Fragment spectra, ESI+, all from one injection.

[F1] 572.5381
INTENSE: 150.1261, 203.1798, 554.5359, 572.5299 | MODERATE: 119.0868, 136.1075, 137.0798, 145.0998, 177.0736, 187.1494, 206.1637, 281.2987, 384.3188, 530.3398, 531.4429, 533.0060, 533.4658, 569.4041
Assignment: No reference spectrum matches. Formula: undetermined. Retention 14.2 min.

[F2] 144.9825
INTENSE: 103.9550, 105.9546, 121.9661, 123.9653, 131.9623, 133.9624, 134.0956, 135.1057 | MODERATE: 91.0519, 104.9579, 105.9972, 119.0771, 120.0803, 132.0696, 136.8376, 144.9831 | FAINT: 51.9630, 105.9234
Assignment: Likely inorganic or metal-containing ion. Retention 14.2 min.

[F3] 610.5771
INTENSE: 310.3104 [C20H40NO+], 311.3101, 328.3207 [C20H42NO2+], 592.5649 [C38H74NO3+ (loss of H2O)] | MODERATE: 150.1265 [C10H16N+], 282.2778 [C18H36NO+], 329.3234, 593.5666, 594.5704 | FAINT: 135.0022, 151.1331, 172.1193, 300.2899, 312.3187, 607.4257, 607.4807, 608.4188, 610.5748 [C38H76NO4+ (precursor)]
Assignment: C38H76NO4+; most likely C38H75NO4 as [M+H]+. No structure assigned. Retention 14.3 min.

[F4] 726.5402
INTENSE: 150.1275 [C10H16N+], 589.5557 [C37H74NaO3+], 726.5390 [C39H78NNaO7P+ (precursor)] | MODERATE: 120.9680 [C2H2O4P+], 122.1038, 123.1175 [C9H15+], 135.1037, 165.0183 [C8H5O4+], 173.0768 [C6H14NaO4+], 187.0649, 216.9219, 542.4886, 563.5386, 685.4615, 707.5092, 722.4969, 722.6528, 724.5841
Assignment: Tentatively the lipid LPE 34:1 (C39H78NO7P, [M+Na]+). This ion alone may not settle the call. Retention 14.5 min.

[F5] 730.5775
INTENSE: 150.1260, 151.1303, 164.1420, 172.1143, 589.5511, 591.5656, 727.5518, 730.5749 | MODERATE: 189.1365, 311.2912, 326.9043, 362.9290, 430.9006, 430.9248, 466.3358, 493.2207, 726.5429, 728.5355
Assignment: Tentatively the lipid PE O-36:2 (C41H80NO7P, [M+H]+). Retention 14.5 min.

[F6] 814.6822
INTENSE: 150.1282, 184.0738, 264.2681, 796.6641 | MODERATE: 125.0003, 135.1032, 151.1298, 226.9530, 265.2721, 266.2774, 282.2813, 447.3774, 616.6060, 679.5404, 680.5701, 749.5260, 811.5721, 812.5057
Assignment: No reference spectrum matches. Formula: undetermined. Neutral losses: H2O to 796.6641. Low-mass fragments fit 150.1282 C10H16N+. Retention 13.7 min.

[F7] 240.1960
INTENSE: 181.1586 [C12H21O+ (loss of C2H5NO)], 240.1959 [C14H26NO2+ (precursor)] | MODERATE: 109.1032, 124.1199, 125.0974 [C8H13O+], 126.0988, 135.1225, 182.1541 [C11H20NO+ (loss of C3H6O)], 184.0963, 187.1330 | FAINT: 152.1062 [C9H14NO+ (loss of C5H12O)], 163.1531
Assignment: Ion formula probably C14H26NO2+. This scan alone may not settle the call. Retention 13.6 min.

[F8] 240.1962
INTENSE: 240.1956 [C14H26NO2+ (precursor)] | MODERATE: 107.0859 [C8H11+], 125.0967 [C8H13O+], 151.0963, 152.1071 [C9H14NO+ (loss of C5H12O)], 155.9341, 181.1566 [C12H21O+ (loss of C2H5NO)], 181.1889, 197.1014, 222.1857 [C14H24NO+ (loss of H2O)] | FAINT: 173.0738
Assignment: Ion formula probably C14H26NO2+. Retention 13.6 min.

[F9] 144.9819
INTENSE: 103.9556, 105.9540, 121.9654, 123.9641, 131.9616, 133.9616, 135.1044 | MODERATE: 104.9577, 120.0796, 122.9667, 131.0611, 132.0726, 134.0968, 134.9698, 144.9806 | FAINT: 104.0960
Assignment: Likely inorganic or metal-containing ion. Retention 13.9 min.

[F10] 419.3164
INTENSE: 149.0236 [C8H5O3+] | MODERATE: 127.1479 [C9H19+], 150.0270, 167.0342 [C8H7O4+], 293.1745 [C17H25O4+] | FAINT: 121.0277, 122.0348, 128.1534, 151.0285, 167.0991, 213.1282, 227.1403, 275.1668
Assignment: C26H43O4+; most likely C26H42O4 as [M+H]+. No structure assigned. Likely class: Benzene and substituted derivatives. Retention 13.6 min.
Ranked candidates for C26H42O4 [M+H]+: bis(7-methyloctan-2-yl) benzene-1,2-dicarboxylate, CC(C)CCCCC(C)OC(=O)c1ccccc1C(=O)OC(C)CCCCC(C)C (3%) | dinonan-4-yl benzene-1,2-dicarboxylate, CCCCCC(CCC)OC(=O)c1ccccc1C(=O)OC(CCC)CCCCC (3%) | Diisononyl phthalate, CC(C)CCCCCCOC(=O)c1ccccc1C(=O)OCCCCCCC(C)C (3%) | dinonan-3-yl benzene-1,2-dicarboxylate, CCCCCCC(CC)OC(=O)c1ccccc1C(=O)OC(CC)CCCCCC (3%) | not listed (88%)

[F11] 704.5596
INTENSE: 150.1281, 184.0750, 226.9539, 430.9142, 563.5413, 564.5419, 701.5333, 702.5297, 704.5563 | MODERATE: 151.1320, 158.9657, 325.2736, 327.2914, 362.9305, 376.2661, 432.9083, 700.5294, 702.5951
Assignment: Ion formula probably C39H79NO7P+. Retention 14.5 min.

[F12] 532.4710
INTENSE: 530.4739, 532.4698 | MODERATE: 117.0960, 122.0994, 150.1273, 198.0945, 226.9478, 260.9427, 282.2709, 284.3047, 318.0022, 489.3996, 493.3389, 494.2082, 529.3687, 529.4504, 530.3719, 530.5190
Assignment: Ion formula probably C32H63NNaO3+. This ion alone may not settle the call. Retention 14.4 min.

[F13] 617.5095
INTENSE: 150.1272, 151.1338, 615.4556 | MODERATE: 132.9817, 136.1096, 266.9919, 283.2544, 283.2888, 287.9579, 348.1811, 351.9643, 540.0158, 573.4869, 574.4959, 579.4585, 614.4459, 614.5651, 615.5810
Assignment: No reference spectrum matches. Formula: undetermined. Neutral losses: HNCO to 574.4959. Retention 14.1 min.

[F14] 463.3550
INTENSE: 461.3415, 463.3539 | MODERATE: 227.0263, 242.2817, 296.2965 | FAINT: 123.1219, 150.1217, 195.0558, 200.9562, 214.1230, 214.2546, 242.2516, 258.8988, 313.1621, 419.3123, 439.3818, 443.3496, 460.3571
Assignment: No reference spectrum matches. Ranked ion formulas (unconfirmed): C27H47N2O4+, score 0.12. Neutral losses: HF to 443.3496. Low-mass fragments fit 150.1217 C5H16N3O2+. Retention 13.6 min.

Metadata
Organism or sample type: Streptococcus vestibularis
Instrument: maXis
Material: biofilm extract
Dataset: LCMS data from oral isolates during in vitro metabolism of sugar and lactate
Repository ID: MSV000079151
